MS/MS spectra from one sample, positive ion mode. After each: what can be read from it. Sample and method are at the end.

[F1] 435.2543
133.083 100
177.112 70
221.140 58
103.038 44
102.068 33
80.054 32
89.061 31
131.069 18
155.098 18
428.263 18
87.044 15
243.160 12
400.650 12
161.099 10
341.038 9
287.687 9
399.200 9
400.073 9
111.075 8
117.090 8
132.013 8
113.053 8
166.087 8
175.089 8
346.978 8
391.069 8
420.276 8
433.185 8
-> Fragments with one fitting formula: 166.087 C9H12NO2+, 87.044 C4H7O2+. Retention 200 s.

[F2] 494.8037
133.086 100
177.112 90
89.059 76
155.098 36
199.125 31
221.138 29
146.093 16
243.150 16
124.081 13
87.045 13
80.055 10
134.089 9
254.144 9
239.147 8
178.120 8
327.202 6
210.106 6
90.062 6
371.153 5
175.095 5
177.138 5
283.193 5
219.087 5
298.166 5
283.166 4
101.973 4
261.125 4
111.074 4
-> Fragments with one fitting formula: 133.086 C6H13O3+, 89.059 C4H9O2+, 87.045 C4H7O2+. Often a marker: 133.086 (polyethylene glycol unit), 89.059 (polyethylene glycol unit); isomers are possible. Retention 206 s.

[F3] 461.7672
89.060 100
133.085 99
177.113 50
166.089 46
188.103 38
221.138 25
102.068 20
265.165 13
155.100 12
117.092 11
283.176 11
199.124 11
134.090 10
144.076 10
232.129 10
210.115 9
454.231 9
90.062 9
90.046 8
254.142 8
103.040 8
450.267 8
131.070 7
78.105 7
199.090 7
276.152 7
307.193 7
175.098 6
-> Fragments with one fitting formula: 144.076 C5H10N3O2+, 89.060 C4H9O2+. Often a marker: 89.060 (polyethylene glycol unit); isomers are possible. Retention 202 s.

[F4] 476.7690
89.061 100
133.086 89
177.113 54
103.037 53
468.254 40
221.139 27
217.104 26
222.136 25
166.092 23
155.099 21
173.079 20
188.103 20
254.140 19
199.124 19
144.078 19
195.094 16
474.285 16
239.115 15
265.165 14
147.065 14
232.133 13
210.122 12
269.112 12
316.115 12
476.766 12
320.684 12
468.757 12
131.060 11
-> Fragments with one fitting formula: 131.060 C8H7N2+, 89.061 C4H9O2+. Often a marker: 89.061 (polyethylene glycol unit); isomers are possible. Retention 202 s.

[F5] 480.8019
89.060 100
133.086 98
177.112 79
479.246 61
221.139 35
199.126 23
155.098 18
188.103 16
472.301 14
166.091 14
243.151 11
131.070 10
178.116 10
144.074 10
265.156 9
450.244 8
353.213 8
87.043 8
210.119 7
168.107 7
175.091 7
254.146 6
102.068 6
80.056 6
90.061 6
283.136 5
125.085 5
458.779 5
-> Fragments with one fitting formula: 131.070 C6H11O3+, 89.060 C4H9O2+. Often a marker: 89.060 (polyethylene glycol unit); isomers are possible. Retention 202 s.

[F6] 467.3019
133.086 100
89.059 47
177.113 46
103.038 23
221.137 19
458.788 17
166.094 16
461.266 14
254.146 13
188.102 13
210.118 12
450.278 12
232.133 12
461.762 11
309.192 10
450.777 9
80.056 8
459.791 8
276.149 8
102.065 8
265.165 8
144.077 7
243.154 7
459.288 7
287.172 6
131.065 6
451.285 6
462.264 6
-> Ion formula probably C26H43O7+. This scan alone may not settle the call. Retention 201 s.
Peak formulas, by exact mass: 309.192 C14H29O7+; 265.165 C12H25O6+; 103.038 C4H7O3+

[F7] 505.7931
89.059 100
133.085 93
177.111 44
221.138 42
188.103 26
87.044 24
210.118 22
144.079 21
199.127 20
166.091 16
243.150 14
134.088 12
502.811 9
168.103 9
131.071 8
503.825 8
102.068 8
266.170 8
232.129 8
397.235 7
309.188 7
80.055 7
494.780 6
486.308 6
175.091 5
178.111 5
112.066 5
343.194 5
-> Fragments with one fitting formula: 89.059 C4H9O2+, 87.044 C4H7O2+. Often a marker: 89.059 (polyethylene glycol unit); isomers are possible. Retention 206 s.

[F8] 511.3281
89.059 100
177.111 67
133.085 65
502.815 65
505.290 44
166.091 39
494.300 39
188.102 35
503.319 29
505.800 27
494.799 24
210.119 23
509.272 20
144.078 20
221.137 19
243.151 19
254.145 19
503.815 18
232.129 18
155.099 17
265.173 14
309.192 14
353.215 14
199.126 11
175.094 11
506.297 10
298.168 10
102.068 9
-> Ion formula probably C28H47O8+. This scan alone may not settle the call. Some main peaks are unassigned, so the spectrum may be mixed. Retention 206 s.

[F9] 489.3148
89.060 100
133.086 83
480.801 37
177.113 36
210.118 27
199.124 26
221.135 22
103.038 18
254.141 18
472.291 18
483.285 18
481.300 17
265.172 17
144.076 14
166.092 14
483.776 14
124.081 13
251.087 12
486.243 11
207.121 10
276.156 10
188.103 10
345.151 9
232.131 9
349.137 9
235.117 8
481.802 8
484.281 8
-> Fragments with one fitting formula: 144.076 C5H10N3O2+, 133.086 C6H13O3+, 89.060 C4H9O2+. Often a marker: 133.086 (polyethylene glycol unit), 89.060 (polyethylene glycol unit); isomers are possible. Retention 204 s.

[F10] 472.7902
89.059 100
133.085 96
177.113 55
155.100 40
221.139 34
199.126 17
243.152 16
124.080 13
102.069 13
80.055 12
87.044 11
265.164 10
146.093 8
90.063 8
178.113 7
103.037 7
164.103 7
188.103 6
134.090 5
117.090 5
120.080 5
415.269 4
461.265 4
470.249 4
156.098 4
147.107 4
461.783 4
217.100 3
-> Fragments with one fitting formula: 120.080 C8H10N+, 89.059 C4H9O2+, 87.044 C4H7O2+. Often a marker: 89.059 (polyethylene glycol unit); isomers are possible. Retention 203 s.

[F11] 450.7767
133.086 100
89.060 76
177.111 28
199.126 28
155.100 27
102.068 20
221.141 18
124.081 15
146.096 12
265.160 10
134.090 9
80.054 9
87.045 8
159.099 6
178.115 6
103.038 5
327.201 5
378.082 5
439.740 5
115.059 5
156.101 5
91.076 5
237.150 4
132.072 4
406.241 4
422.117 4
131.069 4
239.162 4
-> Fragments with one fitting formula: 146.096 C10H12N+, 133.086 C6H13O3+, 103.038 C4H7O3+, 89.060 C4H9O2+, 87.045 C4H7O2+. Often a marker: 133.086 (polyethylene glycol unit), 89.060 (polyethylene glycol unit); isomers are possible. Retention 202 s.

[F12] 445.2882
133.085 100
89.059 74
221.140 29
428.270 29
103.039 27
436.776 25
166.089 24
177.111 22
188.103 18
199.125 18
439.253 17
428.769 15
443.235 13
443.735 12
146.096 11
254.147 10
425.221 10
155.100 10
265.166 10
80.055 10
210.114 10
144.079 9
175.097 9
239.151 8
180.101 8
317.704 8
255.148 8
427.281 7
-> Fragments with one fitting formula: 146.096 C10H12N+, 103.039 C4H7O3+, 89.059 C4H9O2+. Often a marker: 89.059 (polyethylene glycol unit); isomers are possible. Retention 199 s.

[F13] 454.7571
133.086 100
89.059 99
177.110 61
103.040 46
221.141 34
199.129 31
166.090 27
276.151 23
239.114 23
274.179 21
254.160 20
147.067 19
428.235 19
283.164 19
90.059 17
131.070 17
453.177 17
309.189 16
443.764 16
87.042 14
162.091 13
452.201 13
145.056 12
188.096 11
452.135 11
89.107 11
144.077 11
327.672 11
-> Fragments with one fitting formula: 133.086 C6H13O3+, 89.107 C4H13N2+, 89.059 C4H9O2+. Often a marker: 133.086 (polyethylene glycol unit), 89.059 (polyethylene glycol unit); isomers are possible. Retention 200 s.

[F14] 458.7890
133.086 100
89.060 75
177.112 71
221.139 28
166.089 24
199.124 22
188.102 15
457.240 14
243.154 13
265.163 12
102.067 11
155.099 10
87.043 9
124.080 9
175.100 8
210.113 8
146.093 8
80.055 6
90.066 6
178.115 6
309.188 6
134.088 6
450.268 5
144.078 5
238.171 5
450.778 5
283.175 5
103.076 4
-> Fragments with one fitting formula: 133.086 C6H13O3+, 89.060 C4H9O2+. Often a marker: 133.086 (polyethylene glycol unit), 89.060 (polyethylene glycol unit); isomers are possible. Retention 201 s.

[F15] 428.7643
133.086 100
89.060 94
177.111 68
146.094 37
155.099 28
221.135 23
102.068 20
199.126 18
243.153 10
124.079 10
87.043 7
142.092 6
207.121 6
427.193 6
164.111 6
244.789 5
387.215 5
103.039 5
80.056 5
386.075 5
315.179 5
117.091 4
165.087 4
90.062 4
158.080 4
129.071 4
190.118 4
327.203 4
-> Fragments with one fitting formula: 133.086 C6H13O3+, 89.060 C4H9O2+, 87.043 C4H7O2+. Often a marker: 133.086 (polyethylene glycol unit), 89.060 (polyethylene glycol unit); isomers are possible. Retention 199 s.

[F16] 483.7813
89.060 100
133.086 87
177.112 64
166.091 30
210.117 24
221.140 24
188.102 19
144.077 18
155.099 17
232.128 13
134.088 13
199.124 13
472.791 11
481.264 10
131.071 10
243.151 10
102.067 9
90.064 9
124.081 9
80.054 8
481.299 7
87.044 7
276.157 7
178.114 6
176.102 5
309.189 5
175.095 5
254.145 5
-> Fragments with one fitting formula: 133.086 C6H13O3+, 89.060 C4H9O2+, 87.044 C4H7O2+. Often a marker: 133.086 (polyethylene glycol unit), 89.060 (polyethylene glycol unit); isomers are possible. Retention 203 s.

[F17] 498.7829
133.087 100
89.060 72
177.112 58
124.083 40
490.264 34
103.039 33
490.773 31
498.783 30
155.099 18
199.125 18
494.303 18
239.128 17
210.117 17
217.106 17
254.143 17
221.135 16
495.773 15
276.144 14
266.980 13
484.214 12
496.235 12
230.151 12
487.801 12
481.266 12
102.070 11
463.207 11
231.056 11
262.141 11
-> Fragments with one fitting formula: 133.087 C6H13O3+, 103.039 C4H7O3+, 89.060 C4H9O2+. Often a marker: 133.087 (polyethylene glycol unit), 89.060 (polyethylene glycol unit); isomers are possible. Retention 205 s.

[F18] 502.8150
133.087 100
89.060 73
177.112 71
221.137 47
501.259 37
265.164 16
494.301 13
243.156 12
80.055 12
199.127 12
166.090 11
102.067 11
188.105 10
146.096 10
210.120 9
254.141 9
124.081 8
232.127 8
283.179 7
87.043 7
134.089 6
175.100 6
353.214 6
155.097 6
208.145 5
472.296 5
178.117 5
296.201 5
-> Fragments with one fitting formula: 146.096 C10H12N+, 89.060 C4H9O2+, 87.043 C4H7O2+. Often a marker: 89.060 (polyethylene glycol unit); isomers are possible. Retention 205 s.

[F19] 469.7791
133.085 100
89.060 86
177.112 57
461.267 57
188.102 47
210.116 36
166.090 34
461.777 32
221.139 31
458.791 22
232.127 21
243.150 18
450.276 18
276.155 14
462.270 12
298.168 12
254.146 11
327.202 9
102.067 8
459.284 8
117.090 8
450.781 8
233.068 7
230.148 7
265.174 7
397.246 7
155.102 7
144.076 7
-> Fragments with one fitting formula: 144.076 C5H10N3O2+, 89.060 C4H9O2+. Often a marker: 89.060 (polyethylene glycol unit); isomers are possible. Retention 200 s.

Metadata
Organism or sample type: Homo sapiens
Acquired on: maXis
Study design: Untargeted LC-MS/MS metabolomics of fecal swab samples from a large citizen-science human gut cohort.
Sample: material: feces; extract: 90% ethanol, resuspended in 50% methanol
Dataset: AmericanGut3K dataset
Tags: Fecal
